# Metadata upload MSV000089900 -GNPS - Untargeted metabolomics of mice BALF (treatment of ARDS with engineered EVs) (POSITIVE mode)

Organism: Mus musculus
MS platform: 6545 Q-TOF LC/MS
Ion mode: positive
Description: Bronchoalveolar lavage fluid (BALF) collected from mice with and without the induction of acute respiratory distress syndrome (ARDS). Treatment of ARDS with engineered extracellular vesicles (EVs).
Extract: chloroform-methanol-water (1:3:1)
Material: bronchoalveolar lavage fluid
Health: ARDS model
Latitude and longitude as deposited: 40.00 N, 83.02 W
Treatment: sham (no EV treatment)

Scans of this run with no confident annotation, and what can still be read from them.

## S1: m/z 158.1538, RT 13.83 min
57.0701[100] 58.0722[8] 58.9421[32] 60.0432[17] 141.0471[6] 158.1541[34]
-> Likely formula C9H19NO ([M+H]+, ion C9H20NO+). Estimated probability 0.87.
Peaks:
- 158.1541 C9H20NO+ (precursor)
- 60.0432 C2H6NO+ (C7H14 lost)
- 57.0701 C4H9+

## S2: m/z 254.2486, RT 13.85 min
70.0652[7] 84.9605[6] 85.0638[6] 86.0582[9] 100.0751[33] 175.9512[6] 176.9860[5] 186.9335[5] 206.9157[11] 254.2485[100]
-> Best ion formula, uncertain: C16H32NO+. Estimated probability 0.61.
Peaks:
- 254.2485 C16H32NO+ (precursor)
- 100.0751 C5H10NO+
- 86.0582 C4H8NO+
- 85.0638 C5H9O+
- 70.0652 C4H8N+

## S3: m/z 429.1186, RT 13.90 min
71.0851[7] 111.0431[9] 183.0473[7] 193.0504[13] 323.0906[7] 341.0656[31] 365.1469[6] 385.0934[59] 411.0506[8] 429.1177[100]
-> Likely formula C22H20O9 ([M+H]+, ion C22H21O9+). A better scan would help confirm this. Estimated probability 0.72.
Peaks:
- 429.1177 C22H21O9+ (precursor)
- 385.0934 C20H17O8+ (C2H4O lost)
- 341.0656 C18H13O7+ (C4H8O2 lost)
- 323.0906 C19H15O5+
- 193.0504 C10H9O4+
- 183.0473 C5H11O7+
- 111.0431 C6H7O2+
- 71.0851 C5H11+
Chance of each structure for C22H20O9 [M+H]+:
- O=C1OCCOCCOC(=O)c2ccc(cc2)C(=O)OCCOC(=O)c2ccc1cc2: 29%
- O=C1OCCOCCOC(=O)c2cccc(c2)C(=O)OCCOC(=O)c2cccc1c2: 13%
- O=C1OCCOCCOC(=O)c2ccccc2C(=O)OCCOC(=O)c2ccccc21: 3%
- other: 55%

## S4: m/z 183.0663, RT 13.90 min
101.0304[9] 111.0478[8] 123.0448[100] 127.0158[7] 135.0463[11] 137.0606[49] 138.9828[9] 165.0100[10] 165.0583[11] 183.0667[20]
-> Likely formula C9H10O4 ([M+H]+, ion C9H11O4+). Estimated probability 0.88.
Peaks:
- 183.0667 C9H11O4+ (precursor)
- 137.0606 C8H9O2+ (CH2O2 lost)
- 123.0448 C7H7O2+ (C2H4O2 lost)
Chance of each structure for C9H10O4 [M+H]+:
- O=C(O)CCc1ccc(O)cc1O: 7%
- Dihydrocaffeic acid, O=C(O)CCc1ccc(O)c(O)c1: 3%
- other: 90%

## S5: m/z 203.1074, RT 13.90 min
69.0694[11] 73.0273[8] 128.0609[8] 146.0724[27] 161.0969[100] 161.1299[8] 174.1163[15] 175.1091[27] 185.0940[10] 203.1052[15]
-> Best ion formula, uncertain: C13H15O2+. Estimated probability 0.76.
Peaks:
- 203.1052 C13H15O2+ (precursor)
- 185.0940 C13H13O+ (H2O lost)
- 161.0969 C11H13O+ (C2H2O lost)
- 73.0273 C3H5O2+
- 69.0694 C5H9+
Chance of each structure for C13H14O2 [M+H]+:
- octadecanoyl-[ACP], C=C(C)C1Cc2cc(C(C)=O)ccc2O1: 13%
- other: 87%

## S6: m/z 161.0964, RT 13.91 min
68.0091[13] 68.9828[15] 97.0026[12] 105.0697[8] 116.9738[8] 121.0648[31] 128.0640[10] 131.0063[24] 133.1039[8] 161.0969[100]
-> Best ion formula, uncertain: C11H13O+. A better scan would help confirm this.

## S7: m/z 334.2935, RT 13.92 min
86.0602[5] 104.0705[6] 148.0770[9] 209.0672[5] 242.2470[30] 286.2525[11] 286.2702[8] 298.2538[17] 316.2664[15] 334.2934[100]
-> Likely formula C18H39NO4 ([M+H]+, ion C18H40NO4+). A better scan would help confirm this. Estimated probability 0.87.
Peaks:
- 334.2934 C18H40NO4+ (precursor)
- 286.2702 C17H36NO2+ (CH4O2 lost)
- 242.2470 C15H32NO+ (C3H8O3 lost)
- 104.0705 C4H10NO2+
- 86.0602 C4H8NO+
Chance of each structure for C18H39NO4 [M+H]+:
- CCCCCCCCCCCC[N+]([O-])(CCO)CCOCCO (in silico): 11%
- 3-[2,3-dihydroxypropyl(dodecyl)amino]propane-1,2-diol, CCCCCCCCCCCCN(CC(O)CO)CC(O)CO: 10%
- other: 79%

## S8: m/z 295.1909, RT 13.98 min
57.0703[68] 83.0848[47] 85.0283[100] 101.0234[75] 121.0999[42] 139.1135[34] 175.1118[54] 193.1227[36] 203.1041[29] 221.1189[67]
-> Likely formula C17H26O4 ([M+H]+, ion C17H27O4+). Estimated probability 0.84.
Peaks:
- 221.1189 C13H17O3+ (C4H10O lost)
- 193.1227 C12H17O2+
- 175.1118 C12H15O+
- 121.0999 C9H13+
- 101.0234 C4H5O3+
- 85.0283 C4H5O2+
- 83.0848 C6H11+
- 57.0703 C4H9+

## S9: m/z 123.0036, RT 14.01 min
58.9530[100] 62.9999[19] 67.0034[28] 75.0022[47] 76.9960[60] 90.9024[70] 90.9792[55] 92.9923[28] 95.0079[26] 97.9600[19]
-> Likely inorganic or metal-containing ion. A better scan would help confirm this. Estimated probability 0.74.

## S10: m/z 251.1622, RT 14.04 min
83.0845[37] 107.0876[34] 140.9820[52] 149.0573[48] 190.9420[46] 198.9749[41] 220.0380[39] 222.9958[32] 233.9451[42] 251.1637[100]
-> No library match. Formula: undetermined.

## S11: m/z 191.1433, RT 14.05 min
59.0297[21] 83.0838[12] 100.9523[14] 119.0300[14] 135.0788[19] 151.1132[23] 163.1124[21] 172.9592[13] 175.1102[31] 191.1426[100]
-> Best ion formula, uncertain: C13H19O+. Estimated probability 0.59.
Peaks:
- 191.1426 C13H19O+ (precursor)
- 175.1102 C12H15O+ (CH4 lost)
- 163.1124 C11H15O+ (C2H4 lost)
- 151.1132 C10H15O+ (C3H4 lost)
- 135.0788 C9H11O+ (C4H8 lost)
- 83.0838 C6H11+

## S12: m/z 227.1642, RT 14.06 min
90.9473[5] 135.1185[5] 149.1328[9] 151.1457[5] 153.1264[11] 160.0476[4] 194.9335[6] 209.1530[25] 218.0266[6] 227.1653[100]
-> Best ion formula, uncertain: C13H23O3+. Estimated probability 0.84.
Peaks:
- 227.1653 C13H23O3+ (precursor)
- 209.1530 C13H21O2+ (H2O lost)
- 153.1264 C10H17O+ (C3H6O2 lost)
- 149.1328 C11H17+ (C2H6O3 lost)
Chance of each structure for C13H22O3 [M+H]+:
- COC(=O)CC12CCC(C)(C(O)C1)C2(C)C: 10%
- C=C1C(C)(C)CCC(O)C1(C)CC(=O)OC: 5%
- methyl 2-(1-hydroxy-2-pentylcyclopent-2-en-1-yl)acetate, CCCCCC1=CCCC1(O)CC(=O)OC: 4%
- other: 81%

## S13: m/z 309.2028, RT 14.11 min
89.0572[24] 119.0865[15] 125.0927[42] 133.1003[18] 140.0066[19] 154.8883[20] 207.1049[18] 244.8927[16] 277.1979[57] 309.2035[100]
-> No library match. Formula: undetermined.

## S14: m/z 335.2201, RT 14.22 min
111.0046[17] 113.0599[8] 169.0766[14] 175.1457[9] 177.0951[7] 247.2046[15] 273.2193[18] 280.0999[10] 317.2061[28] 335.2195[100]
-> Best ion formula, uncertain: C18H32NaO4+. A better scan would help confirm this. Estimated probability 0.77.
Peaks:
- 335.2195 C18H32NaO4+ (precursor)
- 317.2061 C18H30NaO3+ (H2O lost)
- 273.2193 C17H30NaO+ (CH2O3 lost)
- 113.0599 C6H9O2+
- 111.0046 C3H4NaO3+

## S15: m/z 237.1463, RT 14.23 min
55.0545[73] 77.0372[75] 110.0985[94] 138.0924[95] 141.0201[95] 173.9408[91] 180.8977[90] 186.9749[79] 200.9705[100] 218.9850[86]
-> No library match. Formula: undetermined.

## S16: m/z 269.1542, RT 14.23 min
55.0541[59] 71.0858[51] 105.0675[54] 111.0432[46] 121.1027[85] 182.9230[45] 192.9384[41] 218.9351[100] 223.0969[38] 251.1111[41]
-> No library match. Formula: undetermined.

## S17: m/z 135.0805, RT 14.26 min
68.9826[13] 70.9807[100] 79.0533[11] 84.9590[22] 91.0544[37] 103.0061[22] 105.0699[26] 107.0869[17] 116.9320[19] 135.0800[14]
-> Likely formula C9H10O ([M+H]+, ion C9H11O+). Some main peaks are unassigned, so the spectrum may be mixed.

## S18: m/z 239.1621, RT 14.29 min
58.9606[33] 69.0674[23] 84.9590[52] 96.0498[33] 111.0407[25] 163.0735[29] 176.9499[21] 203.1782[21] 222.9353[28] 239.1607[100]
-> Best ion formula, uncertain: C12H24NaO3+. This ion alone may not settle the call. Some main peaks are unassigned, so the spectrum may be mixed.

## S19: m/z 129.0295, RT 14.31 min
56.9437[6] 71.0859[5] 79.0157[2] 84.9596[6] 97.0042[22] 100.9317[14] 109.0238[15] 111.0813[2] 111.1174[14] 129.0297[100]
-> Likely inorganic or metal-containing ion. A better scan would help confirm this. Estimated probability 0.56.

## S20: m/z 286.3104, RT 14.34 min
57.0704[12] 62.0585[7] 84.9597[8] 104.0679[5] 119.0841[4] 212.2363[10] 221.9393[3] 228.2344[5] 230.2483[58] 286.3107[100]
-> Likely formula C18H39NO ([M+H]+, ion C18H40NO+). Estimated probability 0.77.
Peaks:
- 286.3107 C18H40NO+ (precursor)
- 230.2483 C14H32NO+ (C4H8 lost)
- 212.2363 C14H30N+ (C4H10O lost)
- 62.0585 C2H8NO+
- 57.0704 C4H9+

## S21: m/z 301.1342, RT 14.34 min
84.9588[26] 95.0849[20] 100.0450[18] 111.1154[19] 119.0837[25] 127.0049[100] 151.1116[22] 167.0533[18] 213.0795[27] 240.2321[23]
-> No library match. Formula: undetermined.

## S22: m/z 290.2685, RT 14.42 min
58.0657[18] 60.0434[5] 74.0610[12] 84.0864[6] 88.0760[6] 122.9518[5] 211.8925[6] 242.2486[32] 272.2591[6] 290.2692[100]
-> Best ion formula, uncertain: C16H36NO3+. Estimated probability 0.86.
Peaks:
- 290.2692 C16H36NO3+ (precursor)
- 272.2591 C16H34NO2+ (H2O lost)
- 242.2486 C15H32NO+ (CH4O2 lost)
- 88.0760 C4H10NO+
- 74.0610 C3H8NO+
- 60.0434 C2H6NO+
- 58.0657 C3H8N+

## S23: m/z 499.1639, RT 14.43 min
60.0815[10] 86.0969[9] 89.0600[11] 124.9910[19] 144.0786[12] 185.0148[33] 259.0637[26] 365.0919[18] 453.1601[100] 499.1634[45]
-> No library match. Formula: undetermined. Neutral losses: CH2O2 to 453.1601.

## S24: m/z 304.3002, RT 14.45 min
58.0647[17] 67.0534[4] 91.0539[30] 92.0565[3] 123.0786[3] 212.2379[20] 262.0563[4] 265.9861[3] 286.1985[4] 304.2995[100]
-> Likely Benzododecinium, CCCCCCCCCCCC[N+](C)(C)Cc1ccccc1 or a close isomer (C21H38N, [M]+). Class: Benzene and substituted derivatives. A better scan would help confirm this. Estimated probability 0.89.
Peaks:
- 304.2995 C21H38N+ (precursor)
- 212.2379 C14H30N+ (C7H8 lost)
- 91.0539 C7H7+
- 67.0534 C5H7+
- 58.0647 C3H8N+
Chance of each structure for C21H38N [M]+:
- Benzododecinium, CCCCCCCCCCCC[N+](C)(C)Cc1ccccc1: 89%
- other: 11%

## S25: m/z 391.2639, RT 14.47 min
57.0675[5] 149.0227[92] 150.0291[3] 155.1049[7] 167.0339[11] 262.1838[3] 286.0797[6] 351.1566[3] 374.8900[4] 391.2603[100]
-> Best ion formula, uncertain: C25H36NaO2+. This ion alone may not settle the call. Some main peaks are unassigned, so the spectrum may be mixed.

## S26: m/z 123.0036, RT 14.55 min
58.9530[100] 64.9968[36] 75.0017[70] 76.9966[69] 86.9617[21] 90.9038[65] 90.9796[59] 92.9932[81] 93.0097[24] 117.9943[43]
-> Likely inorganic or metal-containing ion. A better scan would help confirm this. Estimated probability 0.75.

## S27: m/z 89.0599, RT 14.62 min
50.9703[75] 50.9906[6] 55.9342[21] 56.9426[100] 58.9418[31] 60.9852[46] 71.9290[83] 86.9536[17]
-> Best ion formula, uncertain: C4H9O2+. A better scan would help confirm this. Some main peaks are unassigned, so the spectrum may be mixed.

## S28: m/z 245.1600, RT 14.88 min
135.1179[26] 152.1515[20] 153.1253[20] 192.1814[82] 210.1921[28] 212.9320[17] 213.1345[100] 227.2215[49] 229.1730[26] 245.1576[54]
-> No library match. Formula: undetermined. Neutral losses: CH4O to 213.1345.

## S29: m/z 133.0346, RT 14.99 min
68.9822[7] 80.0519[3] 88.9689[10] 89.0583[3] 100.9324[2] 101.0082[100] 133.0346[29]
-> Likely magnesium adduct ion: MgC3H9O4+. A better scan would help confirm this. Estimated probability 0.71.

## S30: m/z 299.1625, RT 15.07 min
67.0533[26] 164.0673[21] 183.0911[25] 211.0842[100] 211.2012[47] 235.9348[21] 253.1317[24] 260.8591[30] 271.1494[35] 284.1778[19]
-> Ion formula C17H24NaO3+; adduct and structure open. This ion alone may not settle the call. Some main peaks are unassigned, so the spectrum may be mixed.
